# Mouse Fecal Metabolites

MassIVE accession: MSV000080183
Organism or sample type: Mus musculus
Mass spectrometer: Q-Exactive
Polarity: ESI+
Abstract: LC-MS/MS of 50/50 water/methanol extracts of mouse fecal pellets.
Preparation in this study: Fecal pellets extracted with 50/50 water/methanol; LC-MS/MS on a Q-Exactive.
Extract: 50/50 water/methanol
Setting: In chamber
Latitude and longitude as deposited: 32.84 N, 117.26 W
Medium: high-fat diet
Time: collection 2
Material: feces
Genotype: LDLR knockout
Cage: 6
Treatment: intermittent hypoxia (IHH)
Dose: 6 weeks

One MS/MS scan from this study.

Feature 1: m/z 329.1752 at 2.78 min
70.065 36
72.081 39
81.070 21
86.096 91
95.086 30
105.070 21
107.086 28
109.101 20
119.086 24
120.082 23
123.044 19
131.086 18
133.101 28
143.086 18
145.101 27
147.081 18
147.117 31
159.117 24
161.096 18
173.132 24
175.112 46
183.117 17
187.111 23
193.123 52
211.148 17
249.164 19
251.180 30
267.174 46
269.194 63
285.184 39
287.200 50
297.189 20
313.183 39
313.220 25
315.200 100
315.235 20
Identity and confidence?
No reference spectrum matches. Formula: undetermined. Neutral losses: C6H10O4 to 183.117. Low-mass fragments fit 159.117 C12H15+, 147.117 C11H15+, 145.101 C11H13+, 143.086 C11H11+, 133.101 C10H13+, 131.086 C10H11+, 119.086 C9H11+, 109.101 C8H13+, 107.086 C8H11+, 105.070 C8H9+, 95.086 C7H11+, 86.096 C5H12N+, 81.070 C6H9+, 72.081 C4H10N+, 70.065 C4H8N+. Possible markers: 86.096 (leucine or isoleucine immonium), 70.065 (proline immonium).
